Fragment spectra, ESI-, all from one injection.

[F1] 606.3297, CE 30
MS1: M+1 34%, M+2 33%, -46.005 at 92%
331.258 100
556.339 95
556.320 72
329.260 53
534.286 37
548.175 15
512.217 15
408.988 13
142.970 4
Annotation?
Tentative composition C27H52F3NO8P-. This ion alone may not settle the call. Estimated probability 0.77. It comes off at 2.8 min.

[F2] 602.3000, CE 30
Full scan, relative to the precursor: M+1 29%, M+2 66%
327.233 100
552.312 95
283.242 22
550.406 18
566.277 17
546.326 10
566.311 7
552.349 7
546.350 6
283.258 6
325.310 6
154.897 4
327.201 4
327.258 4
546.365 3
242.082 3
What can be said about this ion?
Mass differences fit 2 H2O to 566.277. Fragment formulas: 566.277 C30H46ClNO5P-, 325.310 C21H41O2-, 283.242 C21H31-. A weak lead: LPC 22:6, C30H50NO7P, [M+Cl]-. Estimated probability 0.65. It comes off at 2.9 min.

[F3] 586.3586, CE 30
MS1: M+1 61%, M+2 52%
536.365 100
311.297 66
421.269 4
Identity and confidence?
Tentative composition C28H58ClNO7P-. This scan alone may not settle the call. It comes off at 2.8 min.

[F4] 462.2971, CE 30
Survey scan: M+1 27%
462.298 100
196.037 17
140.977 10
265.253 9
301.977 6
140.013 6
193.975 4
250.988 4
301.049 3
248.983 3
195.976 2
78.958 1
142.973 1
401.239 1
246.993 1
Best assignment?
Tentative composition C23H45NO6P-. It comes off at 2.8 min.

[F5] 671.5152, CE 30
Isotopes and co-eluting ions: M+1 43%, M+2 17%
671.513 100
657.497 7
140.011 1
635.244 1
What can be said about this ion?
Assigned ions: 657.497 C36H70N2O6P-, 140.011 C2H7NO4P-. C37H72N2O6P-; most likely C37H73N2O6P as [M-H]-. No structure assigned. Likely class: Sphingolipids. Estimated probability 0.78. It comes off at 2.9 min.

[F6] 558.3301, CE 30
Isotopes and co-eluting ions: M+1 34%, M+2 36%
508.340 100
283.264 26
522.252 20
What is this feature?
Probably LPC 18:0, C26H54NO7P, as [M+Cl]-. Estimated probability 0.83. It comes off at 2.9 min.

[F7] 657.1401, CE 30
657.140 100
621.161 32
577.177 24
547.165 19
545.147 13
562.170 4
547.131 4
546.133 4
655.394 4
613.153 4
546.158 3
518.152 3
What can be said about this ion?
Mass differences fit HCl to 621.161. No formula scored well. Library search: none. The spectrum may be mixed. It comes off at 2.9 min.

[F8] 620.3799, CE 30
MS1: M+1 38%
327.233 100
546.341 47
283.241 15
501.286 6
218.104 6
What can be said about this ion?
Candidate ion formulas, none certain: C34H54NO9- (100% of fragment height). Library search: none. It comes off at 2.9 min.

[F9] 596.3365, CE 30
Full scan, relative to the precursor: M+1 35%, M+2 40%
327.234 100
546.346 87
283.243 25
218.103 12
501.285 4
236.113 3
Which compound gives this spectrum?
[M+Cl]- of C32H51NO7; a weak lead is LDGCC 22:6, CCC=CCC=CCC=CCC=CCC=CCC=CCCC(=O)OCC(O)COC(OCC[N+](C)(C)C)C(=O)[O-] or something close to it. Estimated probability 0.52. It comes off at 2.9 min.

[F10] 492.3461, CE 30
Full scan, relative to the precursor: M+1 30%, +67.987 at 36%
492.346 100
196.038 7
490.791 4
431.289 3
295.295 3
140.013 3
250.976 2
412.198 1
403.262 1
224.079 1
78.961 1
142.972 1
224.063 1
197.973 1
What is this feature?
Peaks explained: 431.289 C23H44O5P-, 196.038 C5H11NO5P-. A weak lead: LPE O-20:1, C25H52NO6P, [M-H]-. It comes off at 2.9 min.

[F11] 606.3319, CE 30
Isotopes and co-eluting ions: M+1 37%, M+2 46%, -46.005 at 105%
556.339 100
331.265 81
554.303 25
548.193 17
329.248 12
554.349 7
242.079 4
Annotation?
Tentative composition C27H52F3NO8P-. Likely class: Glycerophospholipids. This ion alone may not settle the call. Estimated probability 0.88. It comes off at 2.9 min.

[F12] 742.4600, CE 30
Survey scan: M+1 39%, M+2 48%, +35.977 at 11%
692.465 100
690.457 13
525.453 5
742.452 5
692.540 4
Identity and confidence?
A weak lead: LPC 32:6, C40H70NO7P, [M+Cl]-. This scan alone may not settle the call. Estimated probability 0.53. It comes off at 2.8 min.

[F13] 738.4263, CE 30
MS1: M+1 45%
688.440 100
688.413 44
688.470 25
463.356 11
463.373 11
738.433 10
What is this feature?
Tentative composition C40H66ClNO7P-. This scan alone may not settle the call. It comes off at 2.9 min.

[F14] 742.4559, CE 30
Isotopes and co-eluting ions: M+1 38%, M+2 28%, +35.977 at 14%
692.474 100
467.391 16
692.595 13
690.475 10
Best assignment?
A weak lead: LPC 32:6, C40H70NO7P, [M+Cl]-. Estimated probability 0.56. It comes off at 2.8 min.

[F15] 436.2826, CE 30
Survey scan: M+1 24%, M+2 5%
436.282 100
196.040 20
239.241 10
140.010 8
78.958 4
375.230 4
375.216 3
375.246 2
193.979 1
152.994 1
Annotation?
Peaks explained: 140.010 C2H7NO4P-, 78.958 O3P-. The ion is C21H43NO6P-. It comes off at 2.8 min.

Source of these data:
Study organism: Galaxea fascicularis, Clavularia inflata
MS platform: ABI Sciex 6600 TripleTOF
Study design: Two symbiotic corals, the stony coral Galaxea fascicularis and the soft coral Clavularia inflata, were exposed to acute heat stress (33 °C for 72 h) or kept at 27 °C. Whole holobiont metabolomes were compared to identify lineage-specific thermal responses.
Treatment: control (27 °C)
Time: 72 h
Method: HILIC, negative mode
Material: whole coral holobiont
Data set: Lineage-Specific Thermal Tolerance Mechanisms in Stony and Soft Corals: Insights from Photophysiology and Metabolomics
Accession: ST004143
